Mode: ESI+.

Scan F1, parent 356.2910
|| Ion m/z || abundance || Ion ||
|| 356.2923 || 579 || C19H38N3O3+ precursor ||
|| 339.1813 || 104 ||  ||
|| 339.1443 || 198 ||  ||
|| 338.2801 || 109 || C19H36N3O2+ (loss of H2O) ||
|| 321.1704 || 169 ||  ||
|| 321.1335 || 164 ||  ||
|| 303.1595 || 106 ||  ||
|| 293.1390 || 112 ||  ||
|| 275.1283 || 92 ||  ||
|| 269.1860 || 434 || C14H25N2O3+ (loss of C5H13N) ||
|| 228.1597 || 88 || C12H22NO3+ ||
|| 210.1490 || 159 || C12H20NO2+ ||
|| 198.1489 || 1000 || C11H20NO2+ ||
|| 170.1540 || 558 || C10H20NO+ ||
|| 159.1493 || 174 || C8H19N2O+ ||
|| 142.1227 || 696 || C8H16NO+ ||
|| 100.1121 || 246 || C6H14N+ ||
|| 88.1122 || 85 || C5H14N+ ||
Ion C19H38N3O3+, likely [M+H]+ of C19H37N3O3; structure open. (p = 0.87). Eluted at 6.1 min.

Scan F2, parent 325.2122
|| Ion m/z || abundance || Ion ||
|| 325.2124 || 185 || C17H29N2O4+ precursor ||
|| 308.1138 || 67 ||  ||
|| 307.1547 || 42 ||  ||
|| 293.1861 || 476 || C16H25N2O3+ (loss of CH4O) ||
|| 289.1438 || 34 ||  ||
|| 247.1335 || 29 ||  ||
|| 183.1493 || 194 || C10H19N2O+ ||
|| 180.1383 || 52 || C11H18NO+ ||
|| 173.0963 || 29 ||  ||
|| 166.1228 || 1000 || C10H16NO+ ||
|| 145.1013 || 28 ||  ||
|| 138.1279 || 31 ||  ||
|| 129.0547 || 35 ||  ||
|| 111.0441 || 54 || C6H7O2+ ||
|| 110.0601 || 63 || C6H8NO+ ||
|| 98.0965 || 110 || C6H12N+ ||
|| 96.0444 || 565 || C5H6NO+ ||
|| 83.0493 || 30 ||  ||
Ion C17H29N2O4+, likely [M+H]+ of C17H28N2O4; structure open. (p = 0.77). Eluted at 5.9 min.

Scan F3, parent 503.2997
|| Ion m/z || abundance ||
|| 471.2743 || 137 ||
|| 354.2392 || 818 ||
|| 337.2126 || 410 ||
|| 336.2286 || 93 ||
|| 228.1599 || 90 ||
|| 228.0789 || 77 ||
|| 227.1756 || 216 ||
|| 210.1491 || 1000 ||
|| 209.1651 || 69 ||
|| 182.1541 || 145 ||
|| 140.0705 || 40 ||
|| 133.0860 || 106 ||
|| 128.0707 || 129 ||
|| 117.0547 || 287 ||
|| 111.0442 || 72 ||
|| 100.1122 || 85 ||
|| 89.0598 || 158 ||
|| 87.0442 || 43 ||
Tentative composition C29H43O7+. This spectrum alone may not be enough to confirm it. Some main peaks are unassigned, so the spectrum may be mixed. Eluted at 6.1 min.

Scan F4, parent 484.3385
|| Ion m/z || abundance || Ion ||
|| 484.3413 || 88 || C25H46N3O6+ precursor ||
|| 452.3133 || 64 || C24H42N3O5+ (loss of CH4O) ||
|| 449.1826 || 113 ||  ||
|| 431.1653 || 76 ||  ||
|| 403.1768 || 73 ||  ||
|| 355.2231 || 506 || C18H31N2O5+ ||
|| 337.2124 || 397 || C18H29N2O4+ ||
|| 228.1597 || 237 || C12H22NO3+ ||
|| 227.1755 || 73 || C12H23N2O2+ ||
|| 226.1443 || 60 || C12H20NO3+ ||
|| 210.1490 || 1000 || C12H20NO2+ ||
|| 208.1333 || 82 || C12H18NO2+ ||
|| 182.1540 || 221 || C11H20NO+ ||
|| 128.0707 || 112 || C6H10NO2+ ||
|| 111.0441 || 81 || C6H7O2+ ||
|| 100.1121 || 125 || C6H14N+ ||
|| 98.0965 || 391 || C6H12N+ ||
|| 81.0701 || 67 || C6H9+ ||
Tentative composition C25H46N3O6+. (p = 0.73). Eluted at 5.9 min.

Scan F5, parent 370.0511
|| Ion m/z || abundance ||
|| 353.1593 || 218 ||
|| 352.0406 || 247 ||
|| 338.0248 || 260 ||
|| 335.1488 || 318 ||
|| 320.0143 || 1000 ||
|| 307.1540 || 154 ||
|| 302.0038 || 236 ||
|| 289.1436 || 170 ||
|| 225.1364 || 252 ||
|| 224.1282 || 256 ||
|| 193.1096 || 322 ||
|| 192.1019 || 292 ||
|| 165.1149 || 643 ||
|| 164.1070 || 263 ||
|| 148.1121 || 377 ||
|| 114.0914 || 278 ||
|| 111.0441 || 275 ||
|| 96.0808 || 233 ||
Mass differences fit H2O to 352.0406, CH4O to 338.0248. Small ions: 164.1070 C10H14NO+, 148.1121 C10H14N+, 114.0914 C6H12NO+, 111.0441 C6H7O2+, 96.0808 C6H10N+. Tentative formulas, best first: C16H17ClNO5S+ (70% of fragment height). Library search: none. Eluted at 6.2 min.

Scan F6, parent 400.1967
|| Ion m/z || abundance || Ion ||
|| 383.1689 || 417 ||  ||
|| 365.1966 || 348 ||  ||
|| 365.1582 || 1000 ||  ||
|| 351.1431 || 375 || C18H23O7+ (loss of CH7NO) ||
|| 347.1854 || 410 ||  ||
|| 347.1476 || 531 ||  ||
|| 337.1638 || 367 || C18H25O6+ (loss of CH5NO2) ||
|| 333.1324 || 298 || C18H21O6+ (loss of CH9NO2) ||
|| 329.1743 || 222 ||  ||
|| 319.1901 || 246 ||  ||
|| 319.1532 || 565 || C18H23O5+ (loss of CH7NO3) ||
|| 305.1376 || 395 || C17H21O5+ (loss of C2H9NO3) ||
|| 301.1791 || 217 ||  ||
|| 301.1426 || 316 || C18H21O4+ (loss of CH9NO4) ||
|| 287.1271 || 324 || C17H19O4+ ||
|| 273.1477 || 247 || C17H21O3+ ||
|| 259.1324 || 300 || C16H19O3+ ||
|| 245.1168 || 224 ||  ||
Ion C19H30NO8+, likely [M+NH4]+ of C19H26O8; structure open. (p = 0.98). Eluted at 6.3 min.

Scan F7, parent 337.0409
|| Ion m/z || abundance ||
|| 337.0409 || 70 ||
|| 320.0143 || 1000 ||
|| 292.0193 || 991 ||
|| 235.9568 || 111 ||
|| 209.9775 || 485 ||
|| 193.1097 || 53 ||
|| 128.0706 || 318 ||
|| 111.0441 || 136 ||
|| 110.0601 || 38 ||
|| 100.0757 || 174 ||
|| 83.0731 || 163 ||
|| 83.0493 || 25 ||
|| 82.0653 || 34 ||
Mass differences fit NH3 to 320.0143, CH3NO to 292.0193. Tentative formulas, best first: C8H15N2NaO9P+ (94% of fragment height); C15H14ClN2O3S+ (94% of fragment height). Top candidate: [M+Na]+ of C8H15N2O9P. Assuming C8H15N2NaO9P+: main product ions: 320.0143 C8H12NNaO9P+, 292.0193 C7H12NNaO8P+, 235.9568 C3H4NNaO8P+, 209.9775 C2H6NNaO7P+, 128.0706 C6H10NO2+, 111.0441 C6H7O2+, 100.0757 C5H10NO+. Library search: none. Eluted at 6.4 min.

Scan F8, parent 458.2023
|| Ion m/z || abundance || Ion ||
|| 423.1601 || 1000 ||  ||
|| 409.1463 || 541 ||  ||
|| 405.1924 || 450 ||  ||
|| 405.1537 || 700 || C21H25O8+ (loss of 2 H2O + NH3) ||
|| 395.1721 || 465 ||  ||
|| 391.1384 || 601 || C20H23O8+ (loss of CH9NO2) ||
|| 377.1599 || 686 || C20H25O7+ (loss of CH7NO3) ||
|| 373.1275 || 366 || C20H21O7+ (loss of CH11NO3) ||
|| 363.1440 || 651 || C19H23O7+ (loss of C2H9NO3) ||
|| 359.1488 || 490 || C20H23O6+ (loss of CH9NO4) ||
|| 345.1704 || 359 || C20H25O5+ ||
|| 345.1333 || 567 || C19H21O6+ ||
|| 331.1545 || 440 || C19H23O5+ ||
|| 317.1386 || 546 || C18H21O5+ ||
|| 303.1228 || 399 ||  ||
|| 299.1279 || 378 || C18H19O4+ ||
|| 285.1122 || 359 ||  ||
|| 107.0856 || 358 || C8H11+ ||
Ion C21H32NO10+, likely [M+NH4]+ of C21H28O10; structure open. (p = 0.96). Eluted at 6.2 min.

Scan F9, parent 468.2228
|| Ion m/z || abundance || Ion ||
|| 451.2080 || 475 ||  ||
|| 433.1909 || 1000 ||  ||
|| 433.1421 || 316 ||  ||
|| 415.1743 || 752 || C23H27O7+ (loss of 2 H2O + NH3) ||
|| 405.1990 || 340 || C18H31NO9+• ||
|| 401.1634 || 293 ||  ||
|| 397.1622 || 353 ||  ||
|| 387.1808 || 622 || C22H27O6+ (loss of CH7NO3) ||
|| 387.1426 || 311 ||  ||
|| 373.1656 || 333 || C21H25O6+ (loss of C2H9NO3) ||
|| 369.1700 || 468 || C22H25O5+ (loss of CH9NO4) ||
|| 355.1545 || 383 || C21H23O5+ ||
|| 341.1756 || 318 || C21H25O4+ ||
|| 327.1597 || 329 || C20H23O4+ ||
|| 313.1439 || 290 ||  ||
|| 309.1490 || 316 || C20H21O3+ ||
|| 210.1491 || 485 || C12H20NO2+ ||
|| 98.0965 || 436 ||  ||
Composition C23H34NO9+; not identified further. (p = 0.99). Eluted at 6.2 min.

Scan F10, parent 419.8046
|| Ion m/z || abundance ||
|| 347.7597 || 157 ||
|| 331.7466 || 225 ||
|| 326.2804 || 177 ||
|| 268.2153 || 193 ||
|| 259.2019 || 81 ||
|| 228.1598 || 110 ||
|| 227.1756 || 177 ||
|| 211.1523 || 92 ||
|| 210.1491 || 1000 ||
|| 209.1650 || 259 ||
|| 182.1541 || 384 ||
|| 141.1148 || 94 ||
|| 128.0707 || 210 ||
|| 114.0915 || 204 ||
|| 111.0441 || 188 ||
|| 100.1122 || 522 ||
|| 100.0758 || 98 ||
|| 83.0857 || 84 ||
Small ions: 128.0707 C6H10NO2+, 114.0915 C6H12NO+, 111.0441 C6H7O2+, 100.1122 C6H14N+, 100.0758 C5H10NO+, 83.0857 C6H11+. No confident formula. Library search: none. Eluted at 6.0 min.

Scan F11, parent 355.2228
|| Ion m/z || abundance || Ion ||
|| 355.2228 || 181 || C18H31N2O5+ precursor ||
|| 338.1672 || 36 ||  ||
|| 323.1967 || 630 || C17H27N2O4+ (loss of CH4O) ||
|| 320.1570 || 35 ||  ||
|| 295.2018 || 148 || C16H27N2O3+ (loss of C2H4O2) ||
|| 213.1598 || 228 || C11H21N2O2+ ||
|| 198.1489 || 59 || C11H20NO2+ ||
|| 196.1332 || 1000 || C11H18NO2+ ||
|| 170.1540 || 34 ||  ||
|| 129.0547 || 27 ||  ||
|| 126.0550 || 99 || C6H8NO2+ ||
|| 115.0754 || 29 ||  ||
|| 114.0550 || 619 || C5H8NO2+ ||
|| 111.0441 || 66 || C6H7O2+ ||
|| 98.0601 || 57 || C5H8NO+ ||
|| 86.0602 || 102 || C4H8NO+ ||
|| 83.0857 || 46 || C6H11+ ||
|| 83.0493 || 31 ||  ||
Ion C18H31N2O5+, likely [M+H]+ of C18H30N2O5; structure open. (p = 0.76). Eluted at 6.5 min.

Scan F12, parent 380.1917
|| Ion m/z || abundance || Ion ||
|| 363.1803 || 102 ||  ||
|| 363.1431 || 72 ||  ||
|| 345.1689 || 94 ||  ||
|| 345.1333 || 56 ||  ||
|| 327.1591 || 48 ||  ||
|| 327.1226 || 22 ||  ||
|| 317.1749 || 35 ||  ||
|| 317.1381 || 38 ||  ||
|| 299.1641 || 45 ||  ||
|| 299.1277 || 26 ||  ||
|| 277.1283 || 111 || C12H21O7+ ||
|| 259.1176 || 243 || C12H19O6+ ||
|| 241.1052 || 46 ||  ||
|| 191.0914 || 303 || C8H15O5+ ||
|| 173.0810 || 425 || C8H13O4+ ||
|| 155.0703 || 697 || C8H11O3+ ||
|| 105.0547 || 225 || C4H9O3+ ||
|| 87.0442 || 1000 || C4H7O2+ ||
Likely CC(O)CC(=O)OC(C)CC(=O)OC(C)CC(=O)OC(C)CC(=O)O (C16H26O9, [M+NH4]+). Class: Carboxylic acids and derivatives. (p = 0.71). Eluted at 6.3 min.
Chance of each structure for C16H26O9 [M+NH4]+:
- CC(O)CC(=O)OC(C)CC(=O)OC(C)CC(=O)OC(C)CC(=O)O: 71%
- other: 29%

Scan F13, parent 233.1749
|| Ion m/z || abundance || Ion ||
|| 215.1065 || 72 ||  ||
|| 187.1116 || 93 ||  ||
|| 173.1320 || 61 ||  ||
|| 173.0961 || 119 ||  ||
|| 173.0598 || 68 ||  ||
|| 159.1169 || 81 ||  ||
|| 159.0805 || 59 ||  ||
|| 157.1225 || 490 || C9H17O2+ (loss of C3H8O2) ||
|| 145.1013 || 96 || C11H13+ (loss of CH12O4) ||
|| 124.0699 || 87 ||  ||
|| 119.0856 || 65 || C9H11+ ||
|| 117.0911 || 130 || C6H13O2+ ||
|| 115.0754 || 1000 || C6H11O2+ ||
|| 99.0805 || 285 || C6H11O+ ||
|| 97.0649 || 367 || C6H9O+ ||
|| 95.0856 || 115 || C7H11+ ||
|| 81.0701 || 535 || C6H9+ ||
|| 79.0545 || 118 || C6H7+ ||
Ion C12H25O4+, likely [M+H]+ of C12H24O4; structure open. (p = 0.70). Eluted at 6.4 min.

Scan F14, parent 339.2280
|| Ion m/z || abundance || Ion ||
|| 339.2287 || 213 || C18H31N2O4+ precursor ||
|| 322.1706 || 21 ||  ||
|| 321.1701 || 27 ||  ||
|| 307.2018 || 457 || C17H27N2O3+ (loss of CH4O) ||
|| 303.1593 || 21 ||  ||
|| 215.1075 || 21 ||  ||
|| 197.1649 || 188 || C11H21N2O+ ||
|| 180.1383 || 1000 || C11H18NO+ ||
|| 138.1277 || 33 ||  ||
|| 129.0547 || 26 ||  ||
|| 115.0754 || 29 ||  ||
|| 112.0757 || 26 ||  ||
|| 111.0441 || 54 || C6H7O2+ ||
|| 110.0601 || 750 || C6H8NO+ ||
|| 98.0965 || 72 || C6H12N+ ||
|| 98.0601 || 23 ||  ||
|| 83.0492 || 23 ||  ||
|| 82.0653 || 108 || C5H8N+ ||
Ion C18H31N2O4+, likely [M+H]+ of C18H30N2O4; structure open. (p = 0.87). Eluted at 6.4 min.

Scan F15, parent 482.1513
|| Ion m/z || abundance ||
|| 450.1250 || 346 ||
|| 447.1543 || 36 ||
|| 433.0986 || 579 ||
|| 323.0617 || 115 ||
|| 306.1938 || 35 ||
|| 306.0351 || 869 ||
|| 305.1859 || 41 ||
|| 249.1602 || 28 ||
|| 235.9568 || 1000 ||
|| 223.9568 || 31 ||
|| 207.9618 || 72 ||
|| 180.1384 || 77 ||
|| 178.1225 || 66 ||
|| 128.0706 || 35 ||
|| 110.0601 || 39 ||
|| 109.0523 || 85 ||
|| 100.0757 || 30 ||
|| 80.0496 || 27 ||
Mass differences fit CH4O to 450.1250. Tentative formulas, best first: C22H29ClN3O5S+ (97% of fragment height). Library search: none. Eluted at 5.9 min.

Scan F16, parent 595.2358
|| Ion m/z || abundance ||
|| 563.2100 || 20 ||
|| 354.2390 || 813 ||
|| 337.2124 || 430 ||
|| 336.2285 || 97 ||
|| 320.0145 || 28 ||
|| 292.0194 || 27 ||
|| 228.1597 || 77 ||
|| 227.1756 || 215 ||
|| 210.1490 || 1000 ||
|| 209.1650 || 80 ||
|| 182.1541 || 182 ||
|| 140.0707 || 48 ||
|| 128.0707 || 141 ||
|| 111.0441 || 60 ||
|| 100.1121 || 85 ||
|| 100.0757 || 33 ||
Small ions: 128.0707 C6H10NO2+, 111.0441 C6H7O2+, 100.1121 C6H14N+. No confident formula. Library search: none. Eluted at 6.5 min.

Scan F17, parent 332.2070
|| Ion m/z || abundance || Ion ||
|| 315.1804 || 296 || C16H27O6+ (loss of NH3) ||
|| 283.1176 || 31 ||  ||
|| 265.1071 || 25 ||  ||
|| 227.1277 || 22 ||  ||
|| 209.1172 || 153 ||  ||
|| 177.1122 || 43 || C8H17O4+ from *CCOCCOCCOCCO ||
|| 165.0911 || 424 || C10H13O2+ from *CCOCCOc1ccccc1 ||
|| 147.0805 || 65 || C10H11O+ ||
|| 139.0754 || 31 ||  ||
|| 133.0860 || 317 || C6H13O3+ from *CCOCCOCCO ||
|| 121.0648 || 1000 || C8H9O+ from *CCOc1ccccc1 ||
|| 119.0856 || 23 ||  ||
|| 119.0492 || 25 ||  ||
|| 103.0542 || 22 ||  ||
|| 95.0492 || 44 || C6H7O+ from *Oc1ccccc1 ||
|| 93.0699 || 156 || C7H9+ ||
|| 91.0543 || 42 || C7H7+ ||
|| 89.0598 || 476 || C4H9O2+ from *CCOCCO ||
Likely 2-[2-[2-[2-(2-phenoxyethoxy)ethoxy]ethoxy]ethoxy]ethanol, OCCOCCOCCOCCOCCOc1ccccc1 (C16H26O6, [M+NH4]+). (p = 0.76). Eluted at 6.5 min.
Chance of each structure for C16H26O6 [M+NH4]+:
- 2-[2-[2-[2-(2-phenoxyethoxy)ethoxy]ethoxy]ethoxy]ethanol, OCCOCCOCCOCCOCCOc1ccccc1: 76%
- other: 24%

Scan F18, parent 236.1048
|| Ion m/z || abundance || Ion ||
|| 218.1169 || 25 ||  ||
|| 204.0788 || 1000 || C9H15ClNO2+ (loss of CH4O) ||
|| 176.1056 || 23 ||  ||
|| 159.0655 || 46 ||  ||
|| 122.0731 || 43 || C5H13ClN+ ||
|| 115.0390 || 232 || C5H7O3+ ||
|| 101.0598 || 80 || C5H9O2+ ||
|| 100.0393 || 258 || C4H6NO2+ ||
|| 87.0442 || 35 ||  ||
Ion C10H19ClNO3+, likely [M+H]+ of C10H18ClNO3; structure open. Class: Fatty Acyls. (p = 0.81). Eluted at 6.2 min.
Chance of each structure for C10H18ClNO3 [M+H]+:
- COC(=O)CCC(=O)NCCCCCCl (in silico): 23%
- other: 77%

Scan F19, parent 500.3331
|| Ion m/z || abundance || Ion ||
|| 500.3337 || 528 || C25H46N3O7+ precursor ||
|| 468.3070 || 151 || C24H42N3O6+ (loss of CH4O) ||
|| 369.2387 || 203 || C19H33N2O5+ ||
|| 337.2123 || 180 || C18H29N2O4+ ||
|| 259.2016 || 218 || C13H27N2O3+ ||
|| 242.1753 || 206 || C13H24NO3+ ||
|| 242.1387 || 254 || C12H20NO4+ ||
|| 228.1596 || 126 || C12H22NO3+ ||
|| 210.1488 || 1000 || C12H20NO2+ ||
|| 210.1147 || 167 || C14H14N2+• ||
|| 192.1019 || 364 || C11H14NO2+ ||
|| 182.1540 || 243 || C11H20NO+ ||
|| 164.1071 || 116 || C10H14NO+ ||
|| 115.0754 || 441 || C6H11O2+ ||
|| 114.0913 || 102 || C6H12NO+ ||
|| 111.0440 || 107 || C6H7O2+ ||
|| 100.1121 || 211 || C6H14N+ ||
|| 100.0757 || 723 || C5H10NO+ ||
Ion C25H46N3O7+, likely [M+H]+ of C25H45N3O7; structure open. (p = 0.88). Eluted at 6.2 min.

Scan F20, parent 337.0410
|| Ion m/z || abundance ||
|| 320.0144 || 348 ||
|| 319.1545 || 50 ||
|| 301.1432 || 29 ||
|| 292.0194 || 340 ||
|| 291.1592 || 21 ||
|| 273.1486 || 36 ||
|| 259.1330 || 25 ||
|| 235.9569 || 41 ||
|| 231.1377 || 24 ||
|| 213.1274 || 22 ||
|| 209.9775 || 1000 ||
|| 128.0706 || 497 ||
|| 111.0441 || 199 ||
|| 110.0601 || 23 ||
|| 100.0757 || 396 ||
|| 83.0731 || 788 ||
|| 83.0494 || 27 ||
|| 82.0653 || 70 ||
Mass differences fit NH3 to 320.0144, CH3NO to 292.0194. Tentative formulas, best first: C15H14ClN2O3S+ (81% of fragment height); C8H15N2NaO9P+ (81% of fragment height). Top candidate: [M+H]+ of C15H13ClN2O3S. Assuming C15H14ClN2O3S+: fragments: 320.0144 C15H11ClNO3S+, 292.0194 C14H11ClNO2S+, 209.9775 C9H5ClNOS+, 128.0706 C6H10NO2+, 111.0441 C6H7O2+, 100.0757 C5H10NO+, 82.0653 C5H8N+. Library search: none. Eluted at 6.0 min.

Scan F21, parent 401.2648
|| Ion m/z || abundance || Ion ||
|| 401.2599 || 242 ||  ||
|| 369.2389 || 341 || C19H33N2O5+ (loss of CH4O) ||
|| 366.1633 || 92 ||  ||
|| 338.1733 || 144 ||  ||
|| 337.2125 || 220 || C18H29N2O4+ (loss of C2H8O2) ||
|| 259.2017 || 130 || C13H27N2O3+ ||
|| 242.1754 || 353 || C13H24NO3+ ||
|| 228.1602 || 146 || C12H22NO3+ ||
|| 210.1491 || 1000 || C12H20NO2+ ||
|| 182.1541 || 256 || C11H20NO+ ||
|| 173.0925 || 138 || C7H13N2O3+ ||
|| 135.0805 || 265 || C9H11O+ ||
|| 128.0707 || 124 || C6H10NO2+ ||
|| 127.0866 || 108 || C6H11N2O+ ||
|| 114.0915 || 221 || C6H12NO+ ||
|| 111.0442 || 140 || C6H7O2+ ||
|| 100.1121 || 294 || C6H14N+ ||
|| 84.0810 || 111 || C5H10N+ ||
[M+H]+ of C20H36N2O6; a weak lead is COC(=O)CCCCC(=O)NCCCCCCNC(=O)CCCCC(=O)OC or something close to it. Class: Fatty Acyls. (p = 0.51). Eluted at 6.5 min.
Chance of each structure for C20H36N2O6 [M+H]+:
- COC(=O)CCCCC(=O)NCCCCCCNC(=O)CCCCC(=O)OC: 10%
- other: 90%

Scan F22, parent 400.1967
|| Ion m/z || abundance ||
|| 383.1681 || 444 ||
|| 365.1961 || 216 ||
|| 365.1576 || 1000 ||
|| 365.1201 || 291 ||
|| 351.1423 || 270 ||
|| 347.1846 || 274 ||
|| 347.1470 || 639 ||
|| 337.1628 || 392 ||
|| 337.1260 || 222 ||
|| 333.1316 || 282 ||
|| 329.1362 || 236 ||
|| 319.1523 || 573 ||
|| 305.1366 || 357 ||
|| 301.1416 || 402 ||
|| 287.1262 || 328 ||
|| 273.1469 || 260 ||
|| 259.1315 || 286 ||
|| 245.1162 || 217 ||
Composition C19H30NO8+; not identified further. This scan alone may not settle the call. Eluted at 5.9 min.

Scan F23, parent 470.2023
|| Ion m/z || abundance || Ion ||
|| 453.1711 || 396 ||  ||
|| 435.2089 || 357 ||  ||
|| 435.1579 || 1000 ||  ||
|| 421.1452 || 341 ||  ||
|| 417.1929 || 551 ||  ||
|| 417.1537 || 601 || C22H25O8+ (loss of 2 H2O + NH3) ||
|| 407.1693 || 427 || C21H27O8+ (loss of CH5NO2) ||
|| 403.1344 || 364 ||  ||
|| 399.1808 || 331 ||  ||
|| 389.1981 || 309 ||  ||
|| 389.1594 || 586 || C21H25O7+ (loss of CH7NO3) ||
|| 375.1443 || 458 || C20H23O7+ (loss of C2H9NO3) ||
|| 371.1866 || 351 ||  ||
|| 371.1483 || 364 || C21H23O6+ (loss of CH9NO4) ||
|| 357.1711 || 278 ||  ||
|| 357.1331 || 408 || C20H21O6+ ||
|| 343.1544 || 375 || C20H23O5+ ||
|| 329.1385 || 369 || C19H21O5+ ||
Ion C22H32NO10+, likely [M+NH4]+ of C22H28O10; structure open. (p = 0.96). Eluted at 6.1 min.

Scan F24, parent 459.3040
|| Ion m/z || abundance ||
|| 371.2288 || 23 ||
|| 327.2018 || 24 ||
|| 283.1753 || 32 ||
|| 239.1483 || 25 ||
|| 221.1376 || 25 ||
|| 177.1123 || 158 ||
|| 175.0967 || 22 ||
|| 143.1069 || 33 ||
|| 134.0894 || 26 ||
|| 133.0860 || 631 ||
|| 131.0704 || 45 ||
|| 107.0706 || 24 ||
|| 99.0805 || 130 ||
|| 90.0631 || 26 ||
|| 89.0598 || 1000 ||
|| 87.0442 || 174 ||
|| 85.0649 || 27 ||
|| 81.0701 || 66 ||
Small ions: 133.0860 C6H13O3+, 99.0805 C6H11O+, 89.0598 C4H9O2+, 87.0442 C4H7O2+, 81.0701 C6H9+. Often a marker: 133.0860 (polyethylene glycol unit), 89.0598 (polyethylene glycol unit); isomers are possible. No confident formula. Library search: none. Eluted at 6.1 min.

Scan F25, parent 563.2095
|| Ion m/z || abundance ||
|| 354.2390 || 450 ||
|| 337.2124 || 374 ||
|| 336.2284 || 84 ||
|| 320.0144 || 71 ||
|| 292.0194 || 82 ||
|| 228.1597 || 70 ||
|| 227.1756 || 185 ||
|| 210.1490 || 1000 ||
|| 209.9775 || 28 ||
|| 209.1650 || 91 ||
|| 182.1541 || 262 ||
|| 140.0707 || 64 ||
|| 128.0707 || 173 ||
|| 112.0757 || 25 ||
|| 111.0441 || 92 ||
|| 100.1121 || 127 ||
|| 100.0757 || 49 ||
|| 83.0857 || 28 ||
Small ions: 140.0707 C7H10NO2+, 128.0707 C6H10NO2+, 111.0441 C6H7O2+, 100.1121 C6H14N+. No confident formula. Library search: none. Eluted at 6.4 min.

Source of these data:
Source given for the study: environmental samples
MS platform: Q Exactive
Study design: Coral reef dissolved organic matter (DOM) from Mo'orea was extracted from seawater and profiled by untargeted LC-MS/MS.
Setting: coral reef, Mo'orea
Material: seawater DOM (PPL extract)
Method: Q Exactive LC-MS/MS, PPL extract
Project: Experimental and Environmental Metabolomics of Coral Reef DOM from Moorea, Polynesia (2019)
Repository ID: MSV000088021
